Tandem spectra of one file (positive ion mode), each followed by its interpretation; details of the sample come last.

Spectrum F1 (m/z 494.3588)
[494.357, 1000][C25H53NO6P+ precursor] [477.301, 17] [476.350, 103][C25H51NO5P+ (loss of H2O)] [434.291, 26] [420.325, 33][C22H47NO4P+ (loss of C3H6O2)] [340.356, 107][C22H46NO+] [322.345, 248][C22H44N+] [155.011, 13][C3H8O5P+] [103.131, 43] [102.129, 89][C6H16N+]
Annotation: Likely the lipid LPE O-20:1 (C25H52NO6P, [M+H]+). Observed at 3.9 min.

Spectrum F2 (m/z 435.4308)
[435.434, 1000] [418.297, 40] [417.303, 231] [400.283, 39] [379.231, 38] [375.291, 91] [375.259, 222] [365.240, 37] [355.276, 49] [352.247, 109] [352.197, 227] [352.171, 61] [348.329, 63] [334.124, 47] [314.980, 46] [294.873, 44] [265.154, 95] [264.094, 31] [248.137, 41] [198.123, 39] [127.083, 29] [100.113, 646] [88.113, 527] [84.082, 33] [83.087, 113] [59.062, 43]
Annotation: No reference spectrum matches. No confident formula. Low-mass fragments fit 100.113 C6H14N+, 88.113 C5H14N+, 84.082 C5H10N+, 83.087 C6H11+. Observed at 3.9 min.

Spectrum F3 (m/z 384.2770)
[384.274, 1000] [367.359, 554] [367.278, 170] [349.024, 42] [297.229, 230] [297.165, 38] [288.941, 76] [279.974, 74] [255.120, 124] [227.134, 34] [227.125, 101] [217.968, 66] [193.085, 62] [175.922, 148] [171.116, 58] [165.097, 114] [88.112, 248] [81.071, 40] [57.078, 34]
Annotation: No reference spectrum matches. No confident formula. Low-mass fragments fit 88.112 C5H14N+, 81.071 C6H9+. Observed at 3.9 min.

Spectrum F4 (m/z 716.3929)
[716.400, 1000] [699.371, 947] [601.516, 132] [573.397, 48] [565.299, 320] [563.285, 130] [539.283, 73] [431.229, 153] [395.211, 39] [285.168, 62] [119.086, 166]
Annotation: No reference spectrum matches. No confident formula. Mass differences fit NH3 to 699.371. Low-mass fragments fit 119.086 C9H11+. Observed at 4.2 min.

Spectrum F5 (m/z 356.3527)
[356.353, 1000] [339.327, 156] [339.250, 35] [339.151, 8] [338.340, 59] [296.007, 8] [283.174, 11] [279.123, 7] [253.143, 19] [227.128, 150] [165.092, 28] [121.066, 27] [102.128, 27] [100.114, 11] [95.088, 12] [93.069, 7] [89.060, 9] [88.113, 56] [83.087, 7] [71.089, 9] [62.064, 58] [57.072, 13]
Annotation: Best ion formula, uncertain: C22H46NO2+. Observed at 4.2 min.

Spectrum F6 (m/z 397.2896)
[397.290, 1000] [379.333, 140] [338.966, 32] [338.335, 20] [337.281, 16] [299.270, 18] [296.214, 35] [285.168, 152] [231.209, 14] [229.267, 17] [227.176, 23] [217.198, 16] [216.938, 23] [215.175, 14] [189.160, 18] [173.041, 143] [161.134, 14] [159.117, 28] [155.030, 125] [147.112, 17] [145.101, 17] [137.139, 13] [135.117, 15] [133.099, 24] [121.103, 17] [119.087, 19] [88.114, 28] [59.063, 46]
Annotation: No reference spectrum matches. No confident formula. Low-mass fragments fit 159.117 C12H15+, 147.112 C6H15N2O2+, 145.101 C11H13+, 135.117 C10H15+. Observed at 4.3 min.

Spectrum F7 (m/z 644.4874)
[644.492, 1000][C32H70NO11+ precursor] [627.461, 44] [624.377, 8] [609.460, 18][C32H65O10+ (loss of H2O + NH3)] [602.412, 28] [588.371, 7] [586.455, 12] [586.430, 23] [585.332, 8] [527.351, 12] [521.301, 20] [505.317, 14] [459.312, 14] [459.277, 173][C20H43O11+] [371.239, 12] [327.203, 9][C14H31O8+] [254.140, 11][C13H20NO4+] [254.101, 10][C12H16NO5+] [221.130, 13] [177.111, 22][C8H17O4+] [133.087, 31][C6H13O3+] [104.112, 8] [89.062, 18]
Annotation: Best ion formula, uncertain: C32H70NO11+. This scan alone may not settle the call. Observed at 4.3 min.
Candidates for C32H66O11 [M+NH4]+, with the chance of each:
- CCCCCCCCCCCCOCCOCCOCCOCCOCCOCCOCCOCCOCCOCCO (21%)
- something else (79%)

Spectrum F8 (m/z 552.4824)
[552.480, 1000][C30H66NO7+ precursor] [535.455, 541][C30H63O7+ (loss of NH3)] [517.446, 22][C30H61O6+ (loss of H2O + NH3)] [465.234, 42] [360.322, 42] [317.102, 26] [283.177, 41][C12H27O7+] [195.123, 27][C8H19O5+] [184.075, 53] [177.114, 42] [133.084, 34] [88.114, 32]
Annotation: Tentatively CCCCCCCCCCCCCCCCCCOCCOCCOCCOCCOCCOCCO or a related isomer (C30H62O7, [M+NH4]+). Observed at 4.4 min.
Candidates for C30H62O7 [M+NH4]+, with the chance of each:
- CCCCCCCCCCCCCCCCCCOCCOCCOCCOCCOCCOCCO (51%)
- something else (49%)

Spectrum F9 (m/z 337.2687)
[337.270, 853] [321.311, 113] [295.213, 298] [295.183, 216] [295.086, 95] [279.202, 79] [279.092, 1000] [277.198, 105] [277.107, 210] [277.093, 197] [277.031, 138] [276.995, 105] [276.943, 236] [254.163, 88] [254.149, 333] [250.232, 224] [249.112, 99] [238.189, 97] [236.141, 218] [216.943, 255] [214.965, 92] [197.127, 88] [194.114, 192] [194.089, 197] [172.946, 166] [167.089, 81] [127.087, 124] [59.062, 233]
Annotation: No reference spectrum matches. No confident formula. Low-mass fragments fit 127.087 C6H11N2O+. Observed at 4.4 min.

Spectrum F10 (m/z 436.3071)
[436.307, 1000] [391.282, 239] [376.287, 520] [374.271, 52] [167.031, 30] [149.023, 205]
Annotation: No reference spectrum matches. Tentative formulas, best first: C25H42NO5+ (score 0.15, explains 69%). Mass differences fit C2H4O2 to 376.287. Observed at 4.5 min.

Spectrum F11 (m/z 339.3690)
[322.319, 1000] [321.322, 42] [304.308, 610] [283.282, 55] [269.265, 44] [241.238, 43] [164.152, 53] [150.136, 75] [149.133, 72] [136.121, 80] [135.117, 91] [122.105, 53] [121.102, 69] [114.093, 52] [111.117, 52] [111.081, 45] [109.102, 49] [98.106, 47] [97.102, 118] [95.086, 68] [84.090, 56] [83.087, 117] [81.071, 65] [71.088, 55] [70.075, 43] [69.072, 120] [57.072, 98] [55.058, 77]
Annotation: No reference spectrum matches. No confident formula. Low-mass fragments fit 135.117 C10H15+, 121.102 C9H13+, 111.117 C8H15+, 97.102 C7H13+, 95.086 C7H11+. Observed at 4.5 min.

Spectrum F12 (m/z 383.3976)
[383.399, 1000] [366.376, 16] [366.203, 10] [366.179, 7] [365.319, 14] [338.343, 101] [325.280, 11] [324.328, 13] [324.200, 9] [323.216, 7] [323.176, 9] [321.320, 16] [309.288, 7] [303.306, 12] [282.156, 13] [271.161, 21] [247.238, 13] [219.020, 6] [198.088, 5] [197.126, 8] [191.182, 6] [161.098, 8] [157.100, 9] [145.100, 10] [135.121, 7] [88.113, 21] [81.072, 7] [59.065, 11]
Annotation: C24H51N2O+; most likely C24H50N2O as [M+H]+. No structure assigned. Observed at 4.5 min.

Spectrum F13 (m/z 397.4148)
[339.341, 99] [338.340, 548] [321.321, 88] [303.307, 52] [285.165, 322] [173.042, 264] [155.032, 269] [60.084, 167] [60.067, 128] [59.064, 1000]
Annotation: C25H53N2O+; most likely C25H53N2O as [M]+. No structure assigned. Observed at 4.5 min.

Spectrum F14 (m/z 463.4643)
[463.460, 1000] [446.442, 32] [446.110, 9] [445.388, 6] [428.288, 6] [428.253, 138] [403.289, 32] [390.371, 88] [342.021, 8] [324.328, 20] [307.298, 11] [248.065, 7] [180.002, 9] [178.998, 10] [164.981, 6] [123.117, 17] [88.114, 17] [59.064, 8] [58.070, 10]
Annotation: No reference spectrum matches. No confident formula. Mass differences fit NH3 to 446.442. Low-mass fragments fit 123.117 C9H15+. Observed at 4.5 min.

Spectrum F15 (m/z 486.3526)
[486.352, 1000][C28H49NNaO4+ precursor] [484.795, 25] [468.396, 33] [450.390, 24] [426.343, 242] [426.324, 48] [424.395, 47] [424.373, 55] [366.284, 51] [277.221, 26] [102.126, 34] [88.113, 507][C5H14N+] [59.066, 21]
Annotation: Best ion formula, uncertain: C28H49NNaO4+. This ion alone may not settle the call. Observed at 4.7 min.

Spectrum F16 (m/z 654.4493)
[654.449, 1000][C43H60NO4+ precursor] [595.373, 99] [581.365, 44][C39H49O4+ (loss of C4H11N)] [525.297, 28][C35H41O4+] [505.466, 23] [487.322, 416][C33H43O3+] [469.227, 25] [431.255, 202][C29H35O3+] [375.195, 62][C25H27O3+] [337.213, 51] [325.216, 575][C22H29O2+] [319.135, 43] [281.154, 24][C19H21O2+] [269.157, 135] [175.110, 51]
Annotation: C43H60NO4+; most likely C43H56O4 as [M+NH4]+. No structure assigned. Observed at 4.7 min.
Candidates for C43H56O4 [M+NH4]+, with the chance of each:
- CC(C)(C)c1ccc(O)c(Cc2cc(C(C)(C)C)cc(Cc3cc(C(C)(C)C)cc(Cc4cc(C(C)(C)C)ccc4O)c3O)c2O)c1 (28%)
- CC(C)(C)c1cc(Cc2ccc(O)c(C(C)(C)C)c2)c(O)c(Cc2cc(C(C)(C)C)cc(Cc3ccc(O)c(C(C)(C)C)c3)c2O)c1 (6%)
- CC(C)(C)c1cc(C(c2ccc(O)c(C(C)(C)C)c2)C(C)(c2ccc(O)c(C(C)(C)C)c2)c2ccc(O)c(C(C)(C)C)c2)ccc1O (4%)
- something else (62%)

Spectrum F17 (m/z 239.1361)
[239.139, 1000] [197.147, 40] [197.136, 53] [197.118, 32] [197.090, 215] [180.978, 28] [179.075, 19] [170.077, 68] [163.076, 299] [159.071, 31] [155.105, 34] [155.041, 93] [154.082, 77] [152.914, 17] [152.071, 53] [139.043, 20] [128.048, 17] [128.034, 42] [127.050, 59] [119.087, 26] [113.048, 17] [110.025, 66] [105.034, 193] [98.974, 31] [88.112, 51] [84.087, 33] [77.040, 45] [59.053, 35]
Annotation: Best ion formula, uncertain: C12H19N2O3+. This spectrum alone may not be enough to confirm it. Observed at 4.7 min.

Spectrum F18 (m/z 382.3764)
[382.379, 1000][C23H48N3O+ precursor] [365.354, 182][C23H45N2O+ (loss of NH3)] [365.289, 14] [364.359, 8] [340.186, 21] [325.323, 9][C20H41N2O+ (loss of C3H7N)] [322.065, 9] [321.982, 9] [308.293, 108][C20H38NO+ (loss of C3H10N2)] [295.217, 22] [295.189, 11] [295.172, 7] [294.276, 33] [281.170, 18] [281.147, 29] [261.969, 19] [237.219, 8] [171.073, 7] [127.087, 9][C6H11N2O+] [112.115, 14] [102.128, 14][C6H16N+] [88.114, 60] [72.082, 10] [59.063, 17]
Annotation: A weak lead: FA 16:1 amide of spermidine, C23H47N3O, [M+H]+. Observed at 4.7 min.

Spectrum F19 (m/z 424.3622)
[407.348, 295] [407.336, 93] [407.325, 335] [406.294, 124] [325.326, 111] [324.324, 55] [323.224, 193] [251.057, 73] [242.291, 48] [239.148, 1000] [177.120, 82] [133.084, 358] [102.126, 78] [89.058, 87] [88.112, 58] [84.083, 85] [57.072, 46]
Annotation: Ion formula C22H50NO6+; adduct and structure open. This scan alone may not settle the call. Observed at 4.7 min.

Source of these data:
Species: Mus musculus
Study design: Lipidomics of plasma, kidney, sciatic nerve and retina from control (db/m) and diabetic (db/db) mice. The study compares diabetic with control animals within each tissue to look at microvascular complications.
Genotype: db/db
Material: sciatic nerve
Health: diabetic
Enos background: +/+
Title: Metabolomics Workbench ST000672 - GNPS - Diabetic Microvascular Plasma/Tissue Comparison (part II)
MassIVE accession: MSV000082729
